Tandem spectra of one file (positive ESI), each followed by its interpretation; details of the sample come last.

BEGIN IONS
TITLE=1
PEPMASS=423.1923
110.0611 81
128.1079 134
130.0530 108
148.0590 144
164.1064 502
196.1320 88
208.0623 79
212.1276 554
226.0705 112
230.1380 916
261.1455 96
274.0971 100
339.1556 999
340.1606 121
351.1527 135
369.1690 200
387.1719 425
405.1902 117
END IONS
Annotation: Losses from the precursor: 2 H2O to 387.1719. Tentative formulas, best first: C24H27N2O5+, score 0.37. Eluted at 6.2 min.

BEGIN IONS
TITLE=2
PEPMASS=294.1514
98.0985 104
98.9831 542
101.0244 141 C4H5O3+
109.0233 110
116.1070 137 C6H14NO+
126.0542 113 C6H8NO2+
128.0370 138
128.1070 113 C7H14NO+
144.1016 160 C7H14NO2+
152.0381 132
161.0655 262
196.9577 96
212.1288 159 C11H18NO3+ (CH6O4 lost)
230.1400 999 C11H20NO4+ (CH2O2 + H2O lost)
231.1430 126
248.1440 116
258.1335 494 C12H20NO5+ (2 H2O lost)
276.1414 317 C12H22NO6+ (H2O lost)
END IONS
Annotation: C12H24NO7+; most likely C12H23NO7 as [M+H]+. No structure assigned. This scan alone may not settle the call. Eluted at 5.1 min.

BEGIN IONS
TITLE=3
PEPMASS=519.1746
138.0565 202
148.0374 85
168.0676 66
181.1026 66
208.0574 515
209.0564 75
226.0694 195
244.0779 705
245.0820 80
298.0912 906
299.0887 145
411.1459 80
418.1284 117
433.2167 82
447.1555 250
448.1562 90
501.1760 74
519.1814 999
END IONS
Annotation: Tentative formulas, best first: C26H28N2NaO8+, score 0.15. Eluted at 6.2 min.

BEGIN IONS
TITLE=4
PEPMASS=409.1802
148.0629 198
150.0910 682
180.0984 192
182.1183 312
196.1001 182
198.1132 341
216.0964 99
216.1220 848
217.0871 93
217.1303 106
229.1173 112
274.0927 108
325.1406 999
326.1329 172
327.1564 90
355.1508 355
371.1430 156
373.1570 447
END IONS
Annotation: Losses from the precursor: 2 H2O to 373.1570, 3 H2O to 355.1508, C6H12O6 to 229.1173. Tentative formulas, best first: C20H29N2O5S+, score 0.13. Eluted at 2.8 min.

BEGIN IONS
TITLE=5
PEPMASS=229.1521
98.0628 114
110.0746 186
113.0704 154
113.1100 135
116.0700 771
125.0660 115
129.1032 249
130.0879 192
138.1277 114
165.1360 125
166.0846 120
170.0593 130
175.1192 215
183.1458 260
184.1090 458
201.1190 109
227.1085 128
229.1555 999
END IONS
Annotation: Losses from the precursor: C2H4 to 201.1190, CH2O2 to 183.1458, 3 H2O to 175.1192, CH2O2 + H2O to 165.1360. Small ions: 116.0700 C5H10NO2+. Eluted at 8.3 min.

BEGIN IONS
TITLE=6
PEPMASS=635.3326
126.0554 36
136.0777 39
167.1126 36
183.1496 80 C10H19N2O+
199.1111 50 C14H15O+
209.0912 47 C10H13N2O3+
217.1182 407
218.1186 43
296.1585 63
314.1713 999 C14H24N3O5+
315.1721 189
391.2356 38
419.2267 42
427.2515 71
617.3320 46 C30H45N6O8+ (H2O lost)
END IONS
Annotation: C30H47N6O9+; most likely C30H46N6O9 as [M+H]+. No structure assigned. This scan alone may not settle the call. Eluted at 9.1 min.
Possible structures for C30H46N6O9 [M+H]+ (probability): CC(C)CC(NC(=O)C1CCCN1C(=O)C1CCC(=O)N1)C(=O)N1CCCC1C(=O)N1CCCC1C(=O)NC(C(=O)O)C(C)O (in silico) 0.11; something else 0.89

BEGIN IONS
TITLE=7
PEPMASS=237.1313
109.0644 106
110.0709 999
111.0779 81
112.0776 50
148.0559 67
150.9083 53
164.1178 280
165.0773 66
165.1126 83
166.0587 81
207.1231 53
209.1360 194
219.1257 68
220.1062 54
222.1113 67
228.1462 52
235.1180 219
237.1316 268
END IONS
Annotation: Losses from the precursor: CO to 209.1360. Small ions: 112.0776 C6H10NO+. Tentative formulas, best first: C10H21O6+, score 0.11; C14H21OS+, score 0.11. Eluted at 3.0 min.

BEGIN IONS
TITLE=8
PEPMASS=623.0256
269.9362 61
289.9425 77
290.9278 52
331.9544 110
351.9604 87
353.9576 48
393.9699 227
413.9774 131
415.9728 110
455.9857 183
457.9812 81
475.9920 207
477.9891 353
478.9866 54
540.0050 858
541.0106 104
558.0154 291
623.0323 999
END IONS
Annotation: Likely inorganic or metal-containing ion. Eluted at 3.9 min.

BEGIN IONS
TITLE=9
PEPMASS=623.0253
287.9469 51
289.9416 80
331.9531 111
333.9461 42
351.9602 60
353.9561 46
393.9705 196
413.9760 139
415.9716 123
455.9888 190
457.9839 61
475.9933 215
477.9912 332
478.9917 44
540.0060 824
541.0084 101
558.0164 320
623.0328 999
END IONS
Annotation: Likely inorganic or metal-containing ion. Eluted at 6.0 min.

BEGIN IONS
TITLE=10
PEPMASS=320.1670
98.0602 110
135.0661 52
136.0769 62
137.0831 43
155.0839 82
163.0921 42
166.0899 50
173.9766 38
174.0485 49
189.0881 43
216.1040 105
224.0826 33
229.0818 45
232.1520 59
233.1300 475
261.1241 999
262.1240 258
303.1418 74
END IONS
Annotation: Tentative formulas, best first: C13H26N3O4S+, score 0.13. Eluted at 6.3 min.

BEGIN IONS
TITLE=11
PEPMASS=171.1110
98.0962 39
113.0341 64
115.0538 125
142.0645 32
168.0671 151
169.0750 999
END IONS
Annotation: Ion formula probably C8H15N2O2+. Much of the strong signal is not assigned to this ion. Eluted at 8.6 min.

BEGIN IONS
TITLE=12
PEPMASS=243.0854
120.0811 205
121.0717 81
130.0678 90
145.0763 247 C9H9N2+ (C3H2N2O2 lost)
154.0767 108
154.9617 81
157.0652 130
170.0720 206 C10H8N3+ (C2H3NO2 lost)
172.0890 665 C10H10N3+ (C2HNO2 lost)
190.0974 106
197.1288 297
198.0700 477
198.1027 81
200.0440 93 C10H6N3O2+ (C2H5N lost)
216.0760 999 C11H10N3O2+ (HCN lost)
217.0764 166
241.1214 239
243.0854 519 C12H11N4O2+ precursor
END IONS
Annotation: [M+H]+ of C12H10N4O2; best candidate, uncertain: lumichrome, Cc1cc2nc3[nH]c(=O)[nH]c(=O)c3nc2cc1C. Class: Pteridines and derivatives. Eluted at 9.5 min.
Possible structures for C12H10N4O2 [M+H]+ (probability): lumichrome, Cc1cc2nc3[nH]c(=O)[nH]c(=O)c3nc2cc1C 0.56; something else 0.44

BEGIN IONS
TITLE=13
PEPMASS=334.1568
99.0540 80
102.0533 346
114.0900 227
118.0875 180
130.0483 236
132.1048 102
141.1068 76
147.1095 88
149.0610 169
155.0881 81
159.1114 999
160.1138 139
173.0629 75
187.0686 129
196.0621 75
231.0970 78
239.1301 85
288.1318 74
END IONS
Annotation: Small ions: 118.0875 C5H12NO2+, 102.0533 C4H8NO2+. Eluted at 3.1 min.

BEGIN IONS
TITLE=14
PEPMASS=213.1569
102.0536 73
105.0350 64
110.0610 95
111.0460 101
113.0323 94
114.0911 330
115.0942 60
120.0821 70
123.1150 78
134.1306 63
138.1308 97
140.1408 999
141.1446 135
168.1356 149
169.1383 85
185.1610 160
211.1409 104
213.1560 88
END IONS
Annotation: Losses from the precursor: CO to 185.1610, CH3NO to 168.1356. Small ions: 134.1306 C5H16N3O+, 102.0536 C4H8NO2+. Eluted at 9.4 min.

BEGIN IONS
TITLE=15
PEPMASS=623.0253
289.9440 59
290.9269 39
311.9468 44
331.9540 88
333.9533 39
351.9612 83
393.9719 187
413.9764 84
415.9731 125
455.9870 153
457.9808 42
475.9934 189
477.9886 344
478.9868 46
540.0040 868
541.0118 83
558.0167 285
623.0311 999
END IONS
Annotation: Likely inorganic or metal-containing ion. Eluted at 9.2 min.

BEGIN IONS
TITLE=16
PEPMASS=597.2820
101.0710 137 C4H9N2O+
132.0998 52
136.0719 71 C3H10N3O3+
181.1018 89 C14H13+
183.1473 152
195.0771 77 C9H11N2O3+
197.1256 49 C5H17N4O4+
209.0928 148 C10H13N2O3+
213.0871 91
229.1538 999 C11H21N2O3+
230.1589 117
241.0822 114
258.1070 64
339.2036 71
369.1405 181
370.1432 59
403.1625 68
421.1689 72
END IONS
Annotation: Ion formula probably C26H41N6O10+. This scan alone may not settle the call. Eluted at 9.0 min.

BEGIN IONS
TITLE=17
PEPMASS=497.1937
96.0480 65
126.0536 508 C6H8NO2+
138.0543 999 C7H8NO2+
139.0568 53
144.0658 416 C6H10NO3+
168.0651 256 C8H10NO3+
171.0774 35
186.0747 252 C8H12NO4+
187.0734 59
204.0862 104 C8H14NO5+
208.0706 36
265.0855 90 C17H13O3+
276.1091 386 C11H18NO7+
277.1103 52
286.1398 42
287.0643 34
393.0952 42
417.1782 35
END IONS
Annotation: Likely (NAG)(NAM)-None, CC(=O)NC1C(OC2C(CO)OC(O)C(NC(C)=O)C2OC(C)C(=O)O)OC(CO)C(O)C1O or a close isomer (C19H32N2O13, [M+H]+). Class: Organooxygen compounds. Eluted at 6.6 min.
Possible structures for C19H32N2O13 [M+H]+ (probability): (NAG)(NAM)-None, CC(=O)NC1C(OC2C(CO)OC(O)C(NC(C)=O)C2OC(C)C(=O)O)OC(CO)C(O)C1O 0.11; beta-MurNAc-(1->4)-GlcpNAc, CC(=O)NC1C(O)OC(CO)C(OC2OC(CO)C(O)C(OC(C)C(=O)O)C2NC(C)=O)C1O 0.11; something else 0.78

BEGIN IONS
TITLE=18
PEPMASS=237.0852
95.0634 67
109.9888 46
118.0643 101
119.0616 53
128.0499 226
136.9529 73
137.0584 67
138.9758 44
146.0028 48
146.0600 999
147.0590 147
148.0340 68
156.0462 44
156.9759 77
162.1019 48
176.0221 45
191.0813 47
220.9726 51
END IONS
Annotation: Tentative formulas, best first: C11H13N2O4+, score 0.53; C9H12F3N2O2+, score 0.14. The first would be C11H12N2O4 as [M+H]+. If C11H13N2O4+: fragments: 191.0813 C10H11N2O2+, 156.0462 C10H6NO+, 146.0600 C9H8NO+, 137.0584 C8H9O2+, 128.0499 C9H6N+, 119.0616 C7H7N2+, 118.0643 C8H8N+, 109.9888 C4NO3+. Eluted at 3.9 min.

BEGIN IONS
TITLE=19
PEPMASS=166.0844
96.0805 34
103.0542 470 C8H7+ (CH5NO2 lost)
104.0572 73
120.0803 999 C8H10N+ (CH2O2 lost)
121.0850 125
133.0135 57
151.0253 75
END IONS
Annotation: Ion formula probably C9H12NO2+. This scan alone may not settle the call. Eluted at 7.1 min.
Possible structures for C9H11NO2 [M+H]+ (probability): Phenylalanine, NC(Cc1ccccc1)C(=O)O 0.16; something else 0.84

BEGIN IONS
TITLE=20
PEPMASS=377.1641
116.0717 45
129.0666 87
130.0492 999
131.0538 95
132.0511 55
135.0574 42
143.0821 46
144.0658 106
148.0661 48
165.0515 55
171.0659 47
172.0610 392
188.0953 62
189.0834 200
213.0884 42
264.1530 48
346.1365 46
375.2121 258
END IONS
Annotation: Tentative formulas, best first: C18H25N4O3S+, score 0.11. Eluted at 3.8 min.

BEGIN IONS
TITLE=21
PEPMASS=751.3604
136.0755 154 C8H10NO+
166.0858 239 C9H12NO2+
169.1329 227 C9H17N2O+
197.1276 260 C10H17N2O2+
209.0910 115 C10H13N2O3+
233.1286 263 C13H17N2O2+
261.1233 511 C14H17N2O3+
263.1385 814 C14H19N2O3+
264.1413 137
326.1706 504
342.1804 139
360.1925 280
374.1718 124
392.1800 141
461.2377 212
489.2338 999
490.2383 228
751.3650 927 C38H51N6O10+ precursor
END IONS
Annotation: Likely CC(C)C(NC(=O)C1CCCN1C(=O)C(N)Cc1ccc(O)cc1)C(=O)NC(CCC(=O)O)C(=O)N1CCCC1C(=O)NC(Cc1ccccc1)C(=O)O or a close isomer (C38H50N6O10, [M+H]+). Class: Carboxylic acids and derivatives. Eluted at 8.8 min.
Possible structures for C38H50N6O10 [M+H]+ (probability): CC(C)C(NC(=O)C1CCCN1C(=O)C(N)Cc1ccc(O)cc1)C(=O)NC(CCC(=O)O)C(=O)N1CCCC1C(=O)NC(Cc1ccccc1)C(=O)O 0.78; something else 0.22

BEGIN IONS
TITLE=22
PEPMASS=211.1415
114.0911 107 C6H12NO+ (C5H7NO lost)
127.0875 80 C6H11N2O+ (C5H8O lost)
137.0769 41
138.1258 372 C9H16N+ (C2H3NO2 lost)
139.1297 51
153.0678 102 C7H9N2O2+ (C4H10 lost)
154.0733 999
155.0761 119
155.1518 88
156.0770 44
166.1184 70
167.0575 122
183.1477 309 C10H19N2O+ (CO lost)
184.1541 110
185.0728 58
194.1210 72
195.1185 38
211.1434 697 C11H19N2O2+ precursor
END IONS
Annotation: [M+H]+ of C11H18N2O2; a weak lead is Cyclo(proline-leucine), CC(C)CC1NC(=O)C2CCCN2C1=O or something close to it. Class: Carboxylic acids and derivatives. Eluted at 9.1 min.
Possible structures for C11H18N2O2 [M+H]+ (probability): Cyclo(proline-leucine), CC(C)CC1NC(=O)C2CCCN2C1=O 0.31; something else 0.69

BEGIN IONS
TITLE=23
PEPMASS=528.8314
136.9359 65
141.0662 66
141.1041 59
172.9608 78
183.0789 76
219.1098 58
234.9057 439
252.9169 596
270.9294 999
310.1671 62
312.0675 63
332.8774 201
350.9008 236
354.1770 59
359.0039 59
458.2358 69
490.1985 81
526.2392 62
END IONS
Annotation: Likely inorganic or metal-containing ion. Eluted at 5.0 min.

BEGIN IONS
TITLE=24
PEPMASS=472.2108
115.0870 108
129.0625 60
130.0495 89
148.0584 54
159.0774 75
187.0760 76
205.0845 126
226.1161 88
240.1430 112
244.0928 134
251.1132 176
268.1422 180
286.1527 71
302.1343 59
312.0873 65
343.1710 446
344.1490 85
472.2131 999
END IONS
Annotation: Losses from the precursor: C5H7NO3 to 343.1710. Small ions: 115.0870 C5H11N2O+. Eluted at 4.2 min.

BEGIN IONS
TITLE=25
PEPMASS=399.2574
129.1021 151 C6H13N2O+
141.1025 61 C7H13N2O+
143.1171 126 C7H15N2O+
153.1025 30
169.0966 42 C8H13N2O2+
171.1120 113 C8H15N2O2+
183.1467 156
211.1063 37
211.1437 33
213.1197 35
215.1356 35
229.1527 999 C11H21N2O3+
230.1564 161
242.1868 32
252.1697 72 C13H22N3O2+
270.1809 48 C13H24N3O3+
300.1899 37
END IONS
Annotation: Ion formula probably C19H35N4O5+. Eluted at 8.6 min.
Possible structures for C19H34N4O5 [M+H]+ (probability): CCC(C)C(NC(=O)C1CCCN1C(=O)C(NC(=O)C(C)N)C(C)C)C(=O)O 0.22; something else 0.78

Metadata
Study organism: Colostethus panamansis
MS platform: maXis
Medium: R2A broth
Setting: ventral skin
Extract: ethyl acetate
Project: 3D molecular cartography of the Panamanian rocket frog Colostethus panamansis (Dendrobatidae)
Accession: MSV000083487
